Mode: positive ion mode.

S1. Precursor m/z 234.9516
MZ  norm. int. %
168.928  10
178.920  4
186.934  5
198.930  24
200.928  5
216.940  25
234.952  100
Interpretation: Likely inorganic or metal-containing ion. tR 1.6 min.

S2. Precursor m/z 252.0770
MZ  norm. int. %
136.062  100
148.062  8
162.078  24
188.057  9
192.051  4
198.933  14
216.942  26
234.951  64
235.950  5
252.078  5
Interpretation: Ion formula probably C9H15N3NaO2S+. This spectrum alone may not be enough to confirm it. tR 0.9 min.
Candidates for C9H15N3O2S [M+Na]+, with the chance of each: Ergothioneine, C[N+](C)(C)C(Cc1cnc([S-])[nH]1)C(=O)O 0.23; something else 0.77

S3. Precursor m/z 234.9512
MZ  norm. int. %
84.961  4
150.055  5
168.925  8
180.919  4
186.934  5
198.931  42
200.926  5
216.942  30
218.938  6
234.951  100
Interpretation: Likely inorganic or metal-containing ion. tR 2.6 min.

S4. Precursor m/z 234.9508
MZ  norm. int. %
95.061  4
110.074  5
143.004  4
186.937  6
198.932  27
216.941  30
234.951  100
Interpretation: Likely inorganic or metal-containing ion. tR 0.9 min.

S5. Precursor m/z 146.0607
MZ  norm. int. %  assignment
91.056  21
103.055  8  C8H7+ loss of HNCO
105.046  11
117.059  8
118.064  7
128.050  100  C9H6N+ loss of H2O
129.051  32
130.042  8
132.046  16
146.061  33  C9H8NO+ precursor
Interpretation: Ion formula probably C9H8NO+. May be an in-source fragment. tR 3.6 min.

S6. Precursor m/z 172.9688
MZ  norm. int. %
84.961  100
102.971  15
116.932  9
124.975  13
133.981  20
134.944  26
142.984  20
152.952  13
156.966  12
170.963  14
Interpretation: Likely inorganic or metal-containing ion. tR 1.7 min.

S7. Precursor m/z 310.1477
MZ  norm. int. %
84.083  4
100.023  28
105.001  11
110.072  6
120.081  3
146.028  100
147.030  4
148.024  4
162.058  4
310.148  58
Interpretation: Tentative formulas, best first: C16H24NO3S+ (score 0.68, explains 62%). If right, neutral C16H23NO3S, [M+H]+. Assuming C16H24NO3S+: main product ions: 146.028 C5H8NO2S+, 105.001 C3H5O2S+, 100.023 C4H6NS+. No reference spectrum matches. tR 3.3 min.

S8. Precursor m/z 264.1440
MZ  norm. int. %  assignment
86.098  27
128.110  11
131.057  20
132.102  57  C6H14NO2+
182.118  15  C10H16NO2+ loss of CH6O4
200.129  100  C10H18NO3+ loss of CH2O2 + H2O
201.133  17
228.124  18  C11H18NO4+ loss of 2 H2O
234.951  13
246.138  17
Interpretation: Likely formula C11H21NO6 ([M+H]+, ion C11H22NO6+). Likely class: Carboxylic acids and derivatives. This scan alone may not settle the call. tR 0.7 min.
Candidates for C11H21NO6 [M+H]+, with the chance of each: CC(C)CC(NCC(=O)C(O)C(O)CO)C(=O)O 0.17; CC(C)CC(NCC1(O)OCC(O)C1O)C(=O)O (in silico) 0.15; something else 0.68

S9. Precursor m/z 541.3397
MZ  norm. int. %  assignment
112.114  6  C7H14N+
129.139  16  C7H17N2+
151.075  8  C9H11O2+
191.071  65  C11H11O3+
192.073  6
248.129  9  C14H18NO3+
319.202  8  C18H27N2O3+
362.246  7  C20H32N3O3+
377.256  27  C20H33N4O3+
541.339  100  C30H45N4O5+ precursor
Interpretation: Likely formula C30H44N4O5 ([M+H]+, ion C30H45N4O5+). tR 3.5 min.

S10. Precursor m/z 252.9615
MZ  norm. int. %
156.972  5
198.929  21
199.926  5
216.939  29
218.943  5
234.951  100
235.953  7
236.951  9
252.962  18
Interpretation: Likely inorganic or metal-containing ion. tR 2.7 min.

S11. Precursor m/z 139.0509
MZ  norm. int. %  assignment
82.041  5
93.045  100  C5H5N2+ loss of CH2O2
94.042  8
95.061  11  C5H7N2+ loss of CO2
110.035  25
112.040  11  C5H6NO2+ loss of HCN
119.036  24
121.040  49  C6H5N2O+ loss of H2O
137.046  39
139.051  12
Interpretation: Likely Urocanic acid, O=C(O)C=Cc1cnc[nH]1 (C6H6N2O2, [M+H]+). Likely class: Azoles. tR 0.4 min.
Candidates for C6H6N2O2 [M+H]+, with the chance of each: Urocanic acid, O=C(O)C=Cc1cnc[nH]1 0.83; 2-(1H-pyrimidin-6-ylidene)acetic acid, O=C(O)C=C1C=CN=CN1 0.06; something else 0.11

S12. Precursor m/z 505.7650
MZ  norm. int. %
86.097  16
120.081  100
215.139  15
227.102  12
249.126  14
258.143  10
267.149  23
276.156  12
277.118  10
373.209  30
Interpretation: Low-mass fragments fit 120.081 C8H10N+, 86.097 C5H12N+. No formula scored well. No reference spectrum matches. tR 3.9 min.

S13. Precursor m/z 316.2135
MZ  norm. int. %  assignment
81.070  14  C6H9+
84.081  30  C5H10N+
86.098  28
102.092  100  C5H12NO+
114.067  46
120.081  46  C8H10N+
123.118  24  C9H15+
159.112  16
219.114  17
316.213  15  C16H30NO5+ precursor
Interpretation: Ion formula probably C16H30NO5+. This spectrum alone may not be enough to confirm it. tR 3.4 min.

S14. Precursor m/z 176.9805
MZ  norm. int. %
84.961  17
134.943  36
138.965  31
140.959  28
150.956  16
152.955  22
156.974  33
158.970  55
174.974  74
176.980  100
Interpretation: Likely inorganic or metal-containing ion. tR 2.4 min.

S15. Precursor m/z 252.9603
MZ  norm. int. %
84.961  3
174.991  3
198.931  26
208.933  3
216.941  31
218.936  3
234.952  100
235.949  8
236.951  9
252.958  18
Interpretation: Likely inorganic or metal-containing ion. tR 2.1 min.

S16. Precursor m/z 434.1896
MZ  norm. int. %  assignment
112.113  10  C7H14N+
127.086  24
169.098  61  C8H13N2O2+
201.070  24
240.166  12
257.197  11  C12H25N4O2+
272.143  10
323.161  11
392.175  21
434.190  100  C17H32N5O4S2+ precursor
Interpretation: Ion formula probably C17H32N5O4S2+. tR 1.9 min.

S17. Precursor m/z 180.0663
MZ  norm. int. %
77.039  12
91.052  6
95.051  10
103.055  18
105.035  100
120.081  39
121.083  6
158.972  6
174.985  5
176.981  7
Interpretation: Likely Hippuric acid, O=C(O)CNC(=O)c1ccccc1 (C9H9NO3, [M+H]+). Some main peaks are unassigned, so the spectrum may be mixed. tR 3.2 min.

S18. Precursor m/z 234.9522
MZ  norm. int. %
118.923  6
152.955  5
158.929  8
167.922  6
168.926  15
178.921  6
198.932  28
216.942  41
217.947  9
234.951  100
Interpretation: Likely inorganic or metal-containing ion. tR 1.0 min.

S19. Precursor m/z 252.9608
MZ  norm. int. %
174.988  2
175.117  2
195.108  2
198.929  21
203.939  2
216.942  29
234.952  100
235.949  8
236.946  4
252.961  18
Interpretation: Likely inorganic or metal-containing ion. tR 2.1 min.

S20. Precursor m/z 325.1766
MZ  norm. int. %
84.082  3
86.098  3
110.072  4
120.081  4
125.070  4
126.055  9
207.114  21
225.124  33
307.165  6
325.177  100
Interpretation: Mass differences fit H2O to 307.165. Tentative formulas, best first: C16H25N2O5+ (score 0.90, explains 70%). If right, neutral C16H24N2O5, [M+H]+. Assuming C16H25N2O5+: assigned ions: 307.165 C16H23N2O4+, 225.124 C11H17N2O3+, 207.114 C11H15N2O2+, 126.055 C6H8NO2+, 120.081 C8H10N+, 86.098 C5H12N+, 84.082 C5H10N+. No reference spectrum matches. tR 3.4 min.

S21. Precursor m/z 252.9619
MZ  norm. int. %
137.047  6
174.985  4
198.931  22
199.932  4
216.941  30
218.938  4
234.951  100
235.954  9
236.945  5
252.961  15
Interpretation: Likely inorganic or metal-containing ion. tR 1.6 min.

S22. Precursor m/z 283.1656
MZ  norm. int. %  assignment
70.067  4
83.060  20  C4H7N2+
84.083  8
101.060  11  C5H9O2+
110.072  7
120.081  10  C8H10N+
136.063  8  C7H8N2O+•
183.113  59  C9H15N2O2+
184.117  6
283.166  100  C14H23N2O4+ precursor
Interpretation: Ion formula probably C14H23N2O4+. This scan alone may not settle the call. tR 3.1 min.

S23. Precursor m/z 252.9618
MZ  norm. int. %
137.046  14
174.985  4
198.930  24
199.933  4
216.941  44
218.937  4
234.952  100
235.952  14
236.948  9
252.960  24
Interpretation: Likely inorganic or metal-containing ion. tR 1.5 min.

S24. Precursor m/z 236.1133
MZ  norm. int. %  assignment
84.046  32  C4H6NO+
96.046  39  C5H6NO+
98.060  26  C5H8NO+
109.031  15
126.055  41  C6H8NO2+
127.038  9
138.056  100  C7H8NO2+ loss of C2H10O4
144.066  72  C6H10NO3+ loss of C3H8O3
145.068  12
150.056  20  C8H8NO2+ loss of CH10O4
Interpretation: Tentatively Methyl 2-acetamido-2-deoxy-glucopyranoside, COC1OC(CO)C(O)C(O)C1NC(C)=O (C9H17NO6, [M+H]+). Likely class: Organooxygen compounds. tR 0.5 min.
Candidates for C9H17NO6 [M+H]+, with the chance of each: Methyl 2-acetamido-2-deoxy-glucopyranoside, COC1OC(CO)C(O)C(O)C1NC(C)=O 0.53; COC1C(O)C(CO)OC(O)C1NC(C)=O 0.12; something else 0.35

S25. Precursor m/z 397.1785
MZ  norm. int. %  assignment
148.077  6  C9H10NO+
150.092  3
176.109  12
192.140  16  C12H18NO+
216.139  11  C14H18NO+
217.144  4
234.149  100  C14H20NO2+
235.153  15
373.094  3
377.281  3
Interpretation: Ion formula probably C19H29N2O5S+. tR 4.2 min.

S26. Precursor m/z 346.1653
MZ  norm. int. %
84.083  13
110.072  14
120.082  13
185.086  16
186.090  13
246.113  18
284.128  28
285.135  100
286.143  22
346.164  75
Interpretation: Low-mass fragments fit 120.082 C8H10N+. No formula scored well. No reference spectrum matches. tR 3.1 min.

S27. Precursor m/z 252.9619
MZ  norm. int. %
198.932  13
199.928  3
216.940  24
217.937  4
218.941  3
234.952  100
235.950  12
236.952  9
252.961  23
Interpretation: Likely inorganic or metal-containing ion. tR 2.1 min.

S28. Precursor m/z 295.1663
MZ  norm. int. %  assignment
84.083  13
97.077  14  C5H9N2+
120.082  12  C8H10N+
133.076  23  C8H9N2+
136.064  38  C7H8N2O+•
162.043  13  C8H6N2O2+•
195.114  96  C10H15N2O2+
196.116  13
197.130  31  C10H17N2O2+ loss of C5H6O2
295.165  100  C15H23N2O4+ precursor
Interpretation: Ion formula probably C15H23N2O4+. tR 3.3 min.

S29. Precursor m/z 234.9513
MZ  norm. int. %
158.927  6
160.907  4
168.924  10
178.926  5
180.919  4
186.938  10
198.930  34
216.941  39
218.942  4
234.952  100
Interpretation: Likely inorganic or metal-containing ion. tR 2.1 min.

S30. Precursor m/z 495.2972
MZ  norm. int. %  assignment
112.113  7  C7H14N+
129.139  5  C7H17N2+
155.119  13  C8H15N2O+
225.091  8  C15H13O2+
421.214  11  C25H29N2O4+ loss of C3H10N2
452.255  8  C26H34N3O4+ loss of C2H5N
466.271  28  C27H36N3O4+ loss of CH3N
467.273  8
478.271  13  C28H36N3O4+ loss of NH3
495.297  100  C28H39N4O4+ precursor
Interpretation: Likely formula C28H38N4O4 ([M+H]+, ion C28H39N4O4+). Likely class: Macrolactams. tR 3.5 min.
Candidates for C28H38N4O4 [M+H]+, with the chance of each: O=C1CC2NCCCNCCCCN(CCCN1)C(=O)CCc1ccc(O)c(c1)Oc1ccc2cc1 (in silico) 0.17; something else 0.83

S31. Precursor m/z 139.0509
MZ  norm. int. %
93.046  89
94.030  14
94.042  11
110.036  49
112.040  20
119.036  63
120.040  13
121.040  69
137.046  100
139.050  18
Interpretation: Likely Urocanic acid, O=C(O)C=Cc1cnc[nH]1 (C6H6N2O2, [M+H]+). tR 0.5 min.

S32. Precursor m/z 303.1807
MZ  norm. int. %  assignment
115.075  13
119.086  45  C9H11+
121.102  16  C9H13+
159.118  100  C12H15+
161.135  16
163.114  16  C11H15O+
180.104  9
203.143  40  C14H19O+
221.156  13  C14H21O2+ loss of CH6O4
235.122  9
Interpretation: Ion formula probably C15H27O6+. tR 3.9 min.

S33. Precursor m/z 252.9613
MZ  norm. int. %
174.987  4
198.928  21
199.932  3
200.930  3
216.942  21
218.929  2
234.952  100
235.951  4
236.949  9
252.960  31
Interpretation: Likely inorganic or metal-containing ion. tR 2.5 min.

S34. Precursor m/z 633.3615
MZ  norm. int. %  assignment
166.087  25  C9H12NO2+
169.135  23  C9H17N2O+
197.129  31  C10H17N2O2+
311.140  40  C18H19N2O3+
337.119  24
339.134  23
413.278  16  C20H37N4O5+
452.220  100
478.198  38  C21H28N5O8+
619.276  29
Interpretation: Likely formula C31H48N6O8 ([M+H]+, ion C31H49N6O8+). Likely class: Polypeptides. This scan alone may not settle the call. tR 4.0 min.
Candidates for C31H48N6O8 [M+H]+, with the chance of each: CC(C)C(NC(=O)C(NC(=O)C(NC(=O)C1CCCN1C(=O)C(Cc1ccc(O)cc1)NC(=O)CN)C(C)C)C(C)C)C(=O)O (in silico) 0.18; something else 0.82

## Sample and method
Sample origin: Mus musculus
Mass spectrometer: maXis
Study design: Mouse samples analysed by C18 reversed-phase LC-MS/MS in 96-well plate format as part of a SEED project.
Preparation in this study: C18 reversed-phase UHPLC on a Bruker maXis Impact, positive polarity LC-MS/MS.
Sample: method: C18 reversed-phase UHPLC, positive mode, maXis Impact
Study: SEED - select analysis files
